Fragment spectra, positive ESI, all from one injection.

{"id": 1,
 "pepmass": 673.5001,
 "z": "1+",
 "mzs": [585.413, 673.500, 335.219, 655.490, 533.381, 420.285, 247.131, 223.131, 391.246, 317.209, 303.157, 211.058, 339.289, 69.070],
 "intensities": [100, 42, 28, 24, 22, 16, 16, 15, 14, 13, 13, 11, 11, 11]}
Best ion formula, uncertain: C39H70NaO7+. RT 3.9 min.
Fragment ions: 69.070 = C5H9+ | 211.058 = C8H12NaO5+ | 223.131 = C11H20NaO3+ | 247.131 = C13H20NaO3+ | 303.157 = C16H24NaO4+ | 317.209 = C18H30NaO3+ | 335.219 = C18H32NaO4+ | 339.289 = C21H39O3+ | 533.381 = C30H54NaO6+ | 585.413 = C34H58NaO6+ (C5H12O lost) | 655.490 = C39H68NaO6+ (H2O lost) | 673.500 = C39H70NaO7+ precursor

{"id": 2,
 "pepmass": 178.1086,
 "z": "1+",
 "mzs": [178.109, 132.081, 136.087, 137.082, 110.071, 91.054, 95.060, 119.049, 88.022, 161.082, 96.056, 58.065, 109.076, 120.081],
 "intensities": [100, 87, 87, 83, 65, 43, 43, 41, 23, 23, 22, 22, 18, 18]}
The ion is C8H12N5+. RT 3.9 min.
Fragment ions: 58.065 = C3H8N+ | 95.060 = C5H7N2+ (C3H5N3 lost) | 96.056 = C4H6N3+ (C4H6N2 lost) | 109.076 = C6H9N2+ (C2H3N3 lost) | 110.071 = C5H8N3+ (C3H4N2 lost) | 136.087 = C7H10N3+ (CH2N2 lost) | 137.082 = C6H9N4+ (C2H3N lost) | 161.082 = C8H9N4+ (NH3 lost) | 178.109 = C8H12N5+ precursor

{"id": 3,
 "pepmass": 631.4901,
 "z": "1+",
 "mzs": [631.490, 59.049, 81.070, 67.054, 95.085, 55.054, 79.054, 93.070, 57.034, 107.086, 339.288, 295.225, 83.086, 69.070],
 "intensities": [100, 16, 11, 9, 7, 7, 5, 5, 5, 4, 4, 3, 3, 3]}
Best ion formula, uncertain: C39H67O6+. RT 4.0 min.
Fragment ions: 55.054 = C4H7+ | 57.034 = C3H5O+ | 59.049 = C3H7O+ | 67.054 = C5H7+ | 69.070 = C5H9+ | 79.054 = C6H7+ | 81.070 = C6H9+ | 83.086 = C6H11+ | 93.070 = C7H9+ | 95.085 = C7H11+ | 107.086 = C8H11+ | 339.288 = C21H39O3+ | 631.490 = C39H67O6+ precursor

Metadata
Organism or sample type: Mus musculus
Mass spectrometer: Q Exactive
Material: small intestine tissue
Treatment: uninfected control
Method: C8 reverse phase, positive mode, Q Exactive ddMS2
Distance from anus: 10 cm
Health: healthy
Time: 12 days post infection
Setting: ileum
Project: Mice GIMap Small-Intestine Positive
Accession: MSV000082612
